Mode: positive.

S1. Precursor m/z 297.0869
61.040, 38%
84.081, 6% [C5H10N+]
85.029, 3% [C4H5O2+]
89.060, 1%
107.049, 1%
108.081, 1%
110.071, 1%
114.066, 3%
120.081, 1%
121.065, 3% [C8H9O+]
121.084, 2%
122.069, 1%
126.092, 1%
130.050, 6% [C5H8NO3+]
130.065, 4% [C9H8N+]
130.086, 1%
131.053, 4% [C6H11OS+]
133.086, 1%
138.053, 1%
156.077, 1%
166.086, 1%
167.090, 1%
200.035, 39% [C6H11NNaO3S+]
201.038, 1%
251.139, 2%
254.040, 3%
268.066, 1%
279.132, 3%
294.066, 1%
297.087, 100% [precursor]
Call: Ion C11H18N2NaO4S+, likely [M+Na]+ of C11H18N2O4S; structure open. Another ion of the same compound would help confirm this. RT 2.3 min.

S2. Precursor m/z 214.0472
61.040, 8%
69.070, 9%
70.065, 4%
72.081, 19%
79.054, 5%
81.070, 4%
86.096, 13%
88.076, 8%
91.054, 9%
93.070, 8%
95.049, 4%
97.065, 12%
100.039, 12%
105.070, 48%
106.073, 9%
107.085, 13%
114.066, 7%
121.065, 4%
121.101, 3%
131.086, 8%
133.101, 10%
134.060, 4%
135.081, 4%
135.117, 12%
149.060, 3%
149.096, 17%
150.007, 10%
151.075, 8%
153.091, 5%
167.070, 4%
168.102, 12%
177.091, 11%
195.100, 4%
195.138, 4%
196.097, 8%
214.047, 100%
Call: Tentative composition C10H9NNaO3+. Another ion of the same compound would help confirm this. RT 2.3 min.

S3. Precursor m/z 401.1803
57.070, 4%
59.050, 3%
67.055, 12% [C5H7+]
85.065, 24% [C5H9O+]
86.096, 6%
93.070, 4% [C7H9+]
95.085, 100% [C7H11+]
96.089, 3%
103.039, 10% [C4H7O3+]
105.070, 5% [C8H9+]
107.086, 10% [C8H11+]
113.060, 23% [C6H9O2+]
116.071, 5%
119.085, 22% [C9H11+]
121.101, 9% [C9H13+]
123.080, 54% [C8H11O+]
123.117, 4%
135.117, 28% [C10H15+]
137.096, 5% [C9H13O+]
147.080, 4% [C10H11O+]
147.117, 13% [C11H15+]
149.096, 63% [C10H13O+]
150.100, 3%
151.075, 5% [C9H11O2+]
151.148, 9% [C11H19+]
161.132, 29% [C12H17+]
163.112, 11% [C11H15O+]
165.091, 3%
165.127, 16% [C11H17O+]
171.116, 5% [C13H15+]
179.143, 7% [C12H19O+]
189.127, 35% [C13H17O+]
207.138, 73% [C13H19O2+]
208.141, 4%
225.148, 3%
299.069, 3%
Call: Ion C19H29O9+, likely [M+H]+ of C19H28O9; structure open. RT 2.3 min.

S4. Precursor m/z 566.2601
70.065, 37% [C4H8N+]
116.071, 100% [C5H10NO2+]
120.081, 58% [C8H10N+]
127.039, 7% [C6H7O3+]
130.050, 2%
130.065, 8% [C9H8N+]
147.076, 2%
263.138, 86% [C14H19N2O3+]
264.142, 6%
288.083, 18% [C10H14N3O7+]
301.072, 19%
304.128, 3%
Call: Tentative composition C29H36N5O7+. RT 2.3 min.

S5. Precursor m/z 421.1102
61.040, 4%
85.028, 3%
114.066, 2%
149.096, 3%
167.070, 23% [C9H11O3+]
167.107, 7% [C10H15O2+]
168.074, 5%
177.054, 2%
191.107, 3%
193.122, 3%
199.021, 3%
200.130, 3%
209.081, 18% [C11H13O4+]
209.117, 2%
210.084, 5%
227.092, 11% [C11H15O5+]
228.096, 2%
245.078, 100% [C12H14NaO4+]
246.082, 8%
248.023, 3%
255.113, 2%
266.033, 5%
283.107, 2%
301.118, 3%
358.213, 5%
402.204, 2%
421.112, 14% [precursor]
Call: Ion C18H22NaO10+, likely [M+Na]+ of C18H22O10; structure open. RT 2.3 min.

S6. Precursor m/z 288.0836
61.040, 4%
67.054, 3% [C5H7+]
72.081, 4% [C4H10N+]
81.070, 3% [C6H9+]
84.081, 4% [C5H10N+]
86.096, 9% [C5H12N+]
87.044, 7% [C4H7O2+]
93.070, 12% [C7H9+]
95.085, 3% [C7H11+]
97.065, 5% [C6H9O+]
105.070, 4% [C8H9+]
124.037, 4% [C4H7NNaO2+]
125.060, 9% [C7H9O2+]
130.065, 5% [C9H8N+]
139.075, 4% [C8H11O2+]
145.101, 5% [C11H13+]
152.031, 5% [C5H7NNaO3+]
158.060, 4% [C10H8NO+]
159.041, 4% [C8H8NaO2+]
159.117, 4%
167.070, 7% [C9H11O3+]
169.101, 8%
170.042, 3% [C5H9NNaO4+]
185.165, 5%
187.112, 16%
191.106, 6% [C12H15O2+]
205.122, 14%
206.126, 4%
209.117, 5%
223.133, 6%
233.117, 16%
234.120, 4%
245.010, 5%
251.127, 11%
270.073, 4% [C13H13NNaO4+]
288.083, 100% [precursor]
Call: Tentative composition C13H15NNaO5+. RT 2.3 min.

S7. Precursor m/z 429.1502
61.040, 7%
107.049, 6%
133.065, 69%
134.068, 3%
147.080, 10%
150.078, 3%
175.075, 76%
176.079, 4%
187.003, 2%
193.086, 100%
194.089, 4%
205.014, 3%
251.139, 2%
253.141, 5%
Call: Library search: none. Candidate ion formulas, none certain: C18H25N2O10+, score 0.66. The first would be C18H24N2O10 as [M+H]+. If C18H25N2O10+: fragment formulas: 193.086 C11H13O3+, 175.075 C11H11O2+, 147.080 C10H11O+, 133.065 C9H9O+, 107.049 C7H7O+. RT 2.3 min.

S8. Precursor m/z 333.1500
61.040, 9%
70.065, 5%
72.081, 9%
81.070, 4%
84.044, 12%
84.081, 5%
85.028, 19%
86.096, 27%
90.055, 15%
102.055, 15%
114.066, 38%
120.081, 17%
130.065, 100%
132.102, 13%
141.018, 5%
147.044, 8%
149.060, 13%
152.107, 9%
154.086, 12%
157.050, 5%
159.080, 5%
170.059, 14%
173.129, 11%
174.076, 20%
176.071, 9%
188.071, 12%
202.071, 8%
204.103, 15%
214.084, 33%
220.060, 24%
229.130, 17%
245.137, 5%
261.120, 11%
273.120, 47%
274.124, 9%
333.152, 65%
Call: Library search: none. No formula scored well. By mass alone: 152.107 C9H14NO+, 130.065 C9H8N+, 120.081 C8H10N+, 102.055 C4H8NO2+, 90.055 C3H8NO2+, 86.096 C5H12N+, 85.028 C4H5O2+, 84.044 C4H6NO+, 72.081 C4H10N+. Possible markers: 130.065 (indole methylene), 120.081 (phenylalanine immonium), 86.096 (leucine or isoleucine immonium). RT 2.3 min.

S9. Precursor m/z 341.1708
60.081, 22% [C3H10N+]
85.028, 45% [C4H5O2+]
87.044, 2%
136.076, 100% [C8H10NO+]
137.079, 4%
144.102, 7% [C7H14NO2+]
162.055, 25% [C9H8NO2+]
164.070, 26% [C9H10NO2+]
165.074, 6%
180.065, 31% [C9H10NO3+]
238.107, 16% [C12H16NO4+]
264.086, 6% [C13H14NO5+]
282.097, 30% [C13H16NO6+]
341.171, 72% [precursor]
Call: Tentative composition C16H25N2O6+. RT 2.3 min.

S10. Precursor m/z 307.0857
65.039, 4% [C5H5+]
85.028, 1%
93.033, 5% [C6H5O+]
95.060, 1%
107.085, 1%
108.044, 2% [C6H6NO+]
120.044, 9% [C7H6NO+ (piece *c1ccc(NC=O)cc1)]
122.027, 2% [C3H8NO2S+]
122.071, 4% [C6H8N3+ (piece *Nc1nc(C)cc(C)n1)]
123.079, 13% [C6H9N3+•]
124.087, 34% [C6H10N3+ (piece *Nc1nc(C)cc(C)n1)]
125.071, 2%
136.039, 12% [C7H6NO2+]
138.055, 5% [C7H8NO2+]
147.080, 1%
148.051, 10% [C7H6N3O+]
161.096, 3% [C11H13O+]
179.106, 2% [C11H15O2+]
181.011, 7%
184.006, 23% [C7H6NO3S+ (piece *S(=O)(=O)c1ccc(NC=O)cc1)]
189.090, 2%
199.021, 21%
204.044, 41% [C6H10N3O3S+]
207.101, 2%
213.113, 2%
241.108, 14% [C13H13N4O+]
289.110, 2%
307.085, 100% [precursor]
Call: Likely Cc1cc(C)nc(NS(=O)(=O)c2ccc(NC=O)cc2)n1 (C13H14N4O3S, [M+H]+). Class: Benzene and substituted derivatives. RT 2.4 min.
Chance of each structure for C13H14N4O3S [M+H]+: Cc1cc(C)nc(NS(=O)(=O)c2ccc(NC=O)cc2)n1: 0.72 | something else: 0.28

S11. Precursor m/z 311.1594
60.081, 17% [C3H10N+]
61.040, 3%
82.065, 12% [C5H8N+]
84.044, 15% [C4H6NO+]
84.081, 11% [C5H10N+]
85.028, 35% [C4H5O2+]
91.054, 13% [C7H7+]
95.086, 3%
102.055, 13% [C4H8NO2+]
106.998, 19% [C2H3O5+]
108.044, 23% [C6H6NO+]
114.066, 18%
130.050, 100% [C5H8NO3+]
130.086, 3%
137.060, 3%
144.102, 8% [C7H14NO2+]
148.060, 38% [C5H10NO4+]
148.112, 4%
149.060, 9% [C9H9O2+]
150.054, 3%
168.065, 4%
169.086, 8% [C9H13O3+]
177.054, 8% [C10H9O3+]
178.086, 2%
179.841, 3%
192.101, 7% [C11H14NO2+]
205.097, 3%
220.096, 3%
229.038, 3%
229.122, 2%
247.049, 3%
248.093, 3%
251.138, 20% [C13H19N2O3+]
252.018, 9%
266.102, 18% [C13H16NO5+]
270.029, 4%
Call: Tentative composition C15H23N2O5+. RT 2.4 min.

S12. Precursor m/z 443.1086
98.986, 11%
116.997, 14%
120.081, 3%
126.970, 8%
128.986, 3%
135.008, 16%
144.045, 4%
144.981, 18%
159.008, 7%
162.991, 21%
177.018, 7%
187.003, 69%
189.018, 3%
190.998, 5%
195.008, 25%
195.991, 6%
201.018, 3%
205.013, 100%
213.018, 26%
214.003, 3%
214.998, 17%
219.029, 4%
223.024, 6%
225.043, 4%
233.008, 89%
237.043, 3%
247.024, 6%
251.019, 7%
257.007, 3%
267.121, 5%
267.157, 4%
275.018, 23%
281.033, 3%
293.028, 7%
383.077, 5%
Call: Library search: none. Candidate ion formulas, none certain: C13H25N4O9P2+, score 0.09. RT 2.4 min.

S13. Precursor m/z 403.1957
61.040, 4%
81.070, 5% [C6H9+]
84.081, 5%
95.049, 6% [C6H7O+]
95.085, 10% [C7H11+]
99.080, 7% [C6H11O+]
107.086, 12% [C8H11+]
109.065, 5% [C7H9O+]
109.101, 8% [C8H13+]
114.066, 8%
121.101, 11% [C9H13+]
123.117, 7% [C9H15+]
125.096, 40% [C8H13O+]
133.101, 15% [C10H13+]
135.080, 8% [C9H11O+]
135.116, 6% [C10H15+]
137.096, 11% [C9H13O+]
138.099, 5%
141.018, 10% [C6H5O4+]
147.043, 5% [C9H7O2+]
147.117, 6% [C11H15+]
149.096, 69% [C10H13O+]
149.132, 9% [C11H17+]
151.112, 14% [C10H15O+]
153.091, 17% [C9H13O2+]
163.148, 11% [C12H19+]
165.127, 7% [C11H17O+]
167.106, 5% [C10H15O2+]
173.132, 10% [C13H17+]
191.143, 44% [C13H19O+]
209.154, 100% [C13H21O2+]
210.157, 6%
210.185, 21%
227.126, 7%
227.164, 12% [C13H23O3+]
228.196, 46%
Call: Ion C19H31O9+, likely [M+H]+ of C19H30O9; structure open. RT 2.4 min.

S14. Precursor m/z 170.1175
67.055, 4% [C5H7+]
70.065, 5% [C4H8N+]
72.044, 6% [C3H6NO+]
81.070, 9% [C6H9+]
84.045, 5% [C4H6NO+]
85.028, 3% [C4H5O2+]
89.071, 5%
93.070, 6% [C7H9+]
95.013, 24%
95.086, 5% [C7H11+]
96.068, 6%
97.065, 3% [C6H9O+]
98.060, 5% [C5H8NO+]
100.076, 13% [C5H10NO+]
107.085, 6% [C8H11+]
109.076, 9%
109.101, 4% [C8H13+]
110.060, 4% [C6H8NO+]
111.044, 5% [C6H7O2+]
111.080, 3% [C7H11O+]
123.080, 4% [C8H11O+]
123.117, 14%
124.039, 10%
124.076, 7% [C7H10NO+]
124.087, 16%
124.120, 3%
125.060, 5% [C7H9O2+]
125.071, 4%
126.102, 3%
128.071, 5% [C6H10NO2+]
142.086, 4% [C7H12NO2+]
142.123, 3% [C8H16NO+]
147.025, 6%
151.086, 4%
152.071, 9%
170.117, 100% [precursor]
Call: Ion formula C9H16NO2+; adduct and structure open. RT 2.4 min.

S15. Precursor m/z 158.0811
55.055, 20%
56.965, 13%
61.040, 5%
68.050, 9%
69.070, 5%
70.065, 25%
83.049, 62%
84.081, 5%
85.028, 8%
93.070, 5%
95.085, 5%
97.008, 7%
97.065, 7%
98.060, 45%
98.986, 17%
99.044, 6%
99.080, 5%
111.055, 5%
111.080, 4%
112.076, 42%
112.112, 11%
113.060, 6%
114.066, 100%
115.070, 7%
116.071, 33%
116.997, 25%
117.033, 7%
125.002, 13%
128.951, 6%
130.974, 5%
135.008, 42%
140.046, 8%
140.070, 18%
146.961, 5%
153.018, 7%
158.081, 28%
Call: Ion C7H12NO3+, likely [M+H]+ of C7H11NO3; structure open. RT 2.4 min.

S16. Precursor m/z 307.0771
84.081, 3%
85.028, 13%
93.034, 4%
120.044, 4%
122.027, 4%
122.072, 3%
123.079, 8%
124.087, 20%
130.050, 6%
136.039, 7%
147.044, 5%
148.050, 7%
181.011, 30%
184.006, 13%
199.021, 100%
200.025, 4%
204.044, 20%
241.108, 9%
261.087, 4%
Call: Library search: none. No formula scored well. By mass alone: 130.050 C5H8NO3+, 85.028 C4H5O2+. RT 2.4 min.

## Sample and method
Sample origin: Homo sapiens
MS platform: Q Exactive
Preparation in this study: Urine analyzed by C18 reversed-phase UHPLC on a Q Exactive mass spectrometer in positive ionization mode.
Run details: clinical group: type 1 diabetes; material: urine; method: C18 RP-UHPLC positive mode, Q Exactive
Data set: SEED Grants - - Urine
